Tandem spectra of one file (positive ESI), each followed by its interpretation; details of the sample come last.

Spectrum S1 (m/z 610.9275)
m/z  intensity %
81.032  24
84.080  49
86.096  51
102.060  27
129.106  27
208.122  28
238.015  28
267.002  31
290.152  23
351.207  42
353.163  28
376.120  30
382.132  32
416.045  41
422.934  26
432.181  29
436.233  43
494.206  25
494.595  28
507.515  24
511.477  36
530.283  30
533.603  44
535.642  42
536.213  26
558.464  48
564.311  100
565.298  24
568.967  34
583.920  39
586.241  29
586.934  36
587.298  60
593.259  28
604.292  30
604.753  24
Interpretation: Mass differences fit HCN to 583.920. No confident formula. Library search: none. The spectrum may be mixed. Retention 147 s. CE 15.

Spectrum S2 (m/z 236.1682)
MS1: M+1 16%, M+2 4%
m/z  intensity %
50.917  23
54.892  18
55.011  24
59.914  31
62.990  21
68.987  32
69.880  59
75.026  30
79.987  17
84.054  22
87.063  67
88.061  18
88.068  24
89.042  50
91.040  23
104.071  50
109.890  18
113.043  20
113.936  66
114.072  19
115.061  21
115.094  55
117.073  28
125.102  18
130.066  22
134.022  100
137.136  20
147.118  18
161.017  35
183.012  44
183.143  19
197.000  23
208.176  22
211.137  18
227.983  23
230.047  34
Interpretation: No confident formula. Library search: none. Retention 152 s. CE 15.

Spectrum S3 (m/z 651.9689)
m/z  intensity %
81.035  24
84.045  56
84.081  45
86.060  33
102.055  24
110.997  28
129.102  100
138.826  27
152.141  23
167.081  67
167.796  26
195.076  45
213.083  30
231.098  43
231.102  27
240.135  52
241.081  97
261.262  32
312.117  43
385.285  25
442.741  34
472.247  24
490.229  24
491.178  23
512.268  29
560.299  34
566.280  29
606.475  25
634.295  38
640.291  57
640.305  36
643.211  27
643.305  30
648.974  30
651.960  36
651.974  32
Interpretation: No confident formula. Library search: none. The spectrum may be mixed. Retention 157 s. CE 15.

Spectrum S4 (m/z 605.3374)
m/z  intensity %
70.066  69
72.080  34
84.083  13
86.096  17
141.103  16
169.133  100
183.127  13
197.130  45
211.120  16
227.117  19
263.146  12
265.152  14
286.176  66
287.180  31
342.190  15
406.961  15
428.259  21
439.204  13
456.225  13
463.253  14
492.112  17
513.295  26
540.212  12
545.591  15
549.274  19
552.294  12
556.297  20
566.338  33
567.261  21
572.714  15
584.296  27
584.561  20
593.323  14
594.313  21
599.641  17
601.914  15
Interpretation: No confident formula. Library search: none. The spectrum may be mixed. Retention 158 s. CE 15.

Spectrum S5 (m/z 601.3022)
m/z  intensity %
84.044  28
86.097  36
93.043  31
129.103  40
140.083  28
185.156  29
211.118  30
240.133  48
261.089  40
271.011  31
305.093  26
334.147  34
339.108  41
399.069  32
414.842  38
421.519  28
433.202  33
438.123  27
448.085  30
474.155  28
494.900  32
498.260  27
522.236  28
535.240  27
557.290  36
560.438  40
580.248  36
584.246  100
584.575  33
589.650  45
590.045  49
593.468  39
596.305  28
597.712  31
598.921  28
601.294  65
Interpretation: No confident formula. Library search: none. The spectrum may be mixed. Retention 160 s. CE 15.

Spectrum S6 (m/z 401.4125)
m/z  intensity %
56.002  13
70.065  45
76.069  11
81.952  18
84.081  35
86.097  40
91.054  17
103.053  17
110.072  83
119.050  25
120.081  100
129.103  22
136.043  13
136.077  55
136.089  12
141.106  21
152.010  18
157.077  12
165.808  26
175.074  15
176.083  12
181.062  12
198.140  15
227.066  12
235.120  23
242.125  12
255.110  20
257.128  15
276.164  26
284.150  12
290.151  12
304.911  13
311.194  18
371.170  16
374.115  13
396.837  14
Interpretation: No confident formula. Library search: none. The spectrum may be mixed. Retention 161 s. CE 15.

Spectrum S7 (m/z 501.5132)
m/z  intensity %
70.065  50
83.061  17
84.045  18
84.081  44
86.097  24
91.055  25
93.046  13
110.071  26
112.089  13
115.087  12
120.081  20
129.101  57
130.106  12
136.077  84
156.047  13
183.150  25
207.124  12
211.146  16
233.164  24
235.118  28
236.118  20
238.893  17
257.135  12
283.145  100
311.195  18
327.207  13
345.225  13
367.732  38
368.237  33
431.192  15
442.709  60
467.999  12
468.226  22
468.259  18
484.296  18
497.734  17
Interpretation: No confident formula. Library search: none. The spectrum may be mixed. Retention 162 s. CE 15.

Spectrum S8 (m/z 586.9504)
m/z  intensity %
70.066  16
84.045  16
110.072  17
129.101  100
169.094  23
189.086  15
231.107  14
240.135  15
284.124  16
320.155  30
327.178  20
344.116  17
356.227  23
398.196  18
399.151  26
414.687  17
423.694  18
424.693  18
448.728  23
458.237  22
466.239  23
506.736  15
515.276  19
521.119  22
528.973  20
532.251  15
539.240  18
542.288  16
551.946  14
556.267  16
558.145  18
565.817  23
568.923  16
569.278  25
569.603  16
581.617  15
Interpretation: No confident formula. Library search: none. The spectrum may be mixed. Retention 162 s. CE 15.

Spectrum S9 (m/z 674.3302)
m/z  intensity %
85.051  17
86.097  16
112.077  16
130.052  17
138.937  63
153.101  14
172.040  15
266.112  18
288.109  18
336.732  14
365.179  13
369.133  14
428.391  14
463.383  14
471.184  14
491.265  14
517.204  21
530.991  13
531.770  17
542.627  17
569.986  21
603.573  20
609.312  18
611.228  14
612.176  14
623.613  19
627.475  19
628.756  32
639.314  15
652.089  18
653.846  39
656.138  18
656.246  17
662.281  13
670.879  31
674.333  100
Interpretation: No confident formula. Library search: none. The spectrum may be mixed. Retention 167 s. CE 15.

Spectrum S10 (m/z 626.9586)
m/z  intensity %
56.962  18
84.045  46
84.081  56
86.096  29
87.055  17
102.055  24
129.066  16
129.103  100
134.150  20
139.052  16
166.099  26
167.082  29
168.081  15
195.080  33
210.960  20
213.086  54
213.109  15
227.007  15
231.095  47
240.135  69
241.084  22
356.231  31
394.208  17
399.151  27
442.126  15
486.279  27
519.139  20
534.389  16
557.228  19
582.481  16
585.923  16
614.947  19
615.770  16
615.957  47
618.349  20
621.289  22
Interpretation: No confident formula. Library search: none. The spectrum may be mixed. Retention 170 s. CE 15.

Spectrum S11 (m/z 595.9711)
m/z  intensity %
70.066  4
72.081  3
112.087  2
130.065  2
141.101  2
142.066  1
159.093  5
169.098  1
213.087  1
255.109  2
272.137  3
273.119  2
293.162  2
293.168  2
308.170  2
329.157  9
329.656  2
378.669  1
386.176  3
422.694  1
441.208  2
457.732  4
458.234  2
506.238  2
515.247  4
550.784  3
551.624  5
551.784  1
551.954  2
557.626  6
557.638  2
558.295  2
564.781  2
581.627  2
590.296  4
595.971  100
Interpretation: Reads as multiply charged ion. This ion alone may not settle the call. The spectrum may be mixed. Retention 172 s. CE 15.

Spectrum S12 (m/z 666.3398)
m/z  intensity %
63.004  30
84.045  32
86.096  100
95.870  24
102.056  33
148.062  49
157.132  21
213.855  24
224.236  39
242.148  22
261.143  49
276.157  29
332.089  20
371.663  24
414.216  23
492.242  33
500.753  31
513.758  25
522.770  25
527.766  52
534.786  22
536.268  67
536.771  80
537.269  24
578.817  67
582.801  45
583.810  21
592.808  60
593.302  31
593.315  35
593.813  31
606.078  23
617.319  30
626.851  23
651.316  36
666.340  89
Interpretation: No confident formula. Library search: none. The spectrum may be mixed. Retention 182 s. CE 15.

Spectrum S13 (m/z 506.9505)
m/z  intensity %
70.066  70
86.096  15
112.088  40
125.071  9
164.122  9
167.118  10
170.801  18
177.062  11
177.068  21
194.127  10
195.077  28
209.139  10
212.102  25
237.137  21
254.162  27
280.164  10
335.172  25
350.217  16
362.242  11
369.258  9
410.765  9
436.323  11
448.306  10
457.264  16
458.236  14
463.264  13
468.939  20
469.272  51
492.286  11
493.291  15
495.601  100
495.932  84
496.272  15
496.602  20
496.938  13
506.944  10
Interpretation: No confident formula. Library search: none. The spectrum may be mixed. Retention 187 s. CE 15.

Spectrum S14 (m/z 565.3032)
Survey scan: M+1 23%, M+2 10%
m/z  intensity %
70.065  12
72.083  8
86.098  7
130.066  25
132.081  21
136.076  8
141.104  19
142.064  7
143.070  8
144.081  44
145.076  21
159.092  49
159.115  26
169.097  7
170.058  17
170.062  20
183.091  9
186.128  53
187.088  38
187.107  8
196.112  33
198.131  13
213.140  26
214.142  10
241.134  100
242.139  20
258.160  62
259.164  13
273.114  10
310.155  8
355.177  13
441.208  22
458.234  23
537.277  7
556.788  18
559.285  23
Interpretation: No confident formula. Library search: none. Retention 188 s. CE 15.

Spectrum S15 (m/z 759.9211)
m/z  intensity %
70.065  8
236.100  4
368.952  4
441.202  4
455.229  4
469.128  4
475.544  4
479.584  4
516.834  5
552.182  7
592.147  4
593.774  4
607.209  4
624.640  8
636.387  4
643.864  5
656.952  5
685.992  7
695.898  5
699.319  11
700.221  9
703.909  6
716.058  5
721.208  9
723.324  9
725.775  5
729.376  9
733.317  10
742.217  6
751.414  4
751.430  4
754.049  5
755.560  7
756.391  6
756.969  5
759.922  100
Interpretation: Reads as multiply charged ion. This ion alone may not settle the call. The spectrum may be mixed. Retention 189 s. CE 15.

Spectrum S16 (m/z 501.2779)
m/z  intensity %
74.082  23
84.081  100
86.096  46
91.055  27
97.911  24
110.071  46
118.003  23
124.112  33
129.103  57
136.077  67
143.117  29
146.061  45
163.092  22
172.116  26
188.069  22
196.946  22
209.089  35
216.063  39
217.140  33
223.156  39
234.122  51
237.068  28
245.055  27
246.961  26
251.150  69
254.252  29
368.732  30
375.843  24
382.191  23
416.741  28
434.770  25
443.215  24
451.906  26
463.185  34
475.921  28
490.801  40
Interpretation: No confident formula. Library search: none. The spectrum may be mixed. Retention 190 s. CE 15.

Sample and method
Instrument: Waters SYNAPT G2-S
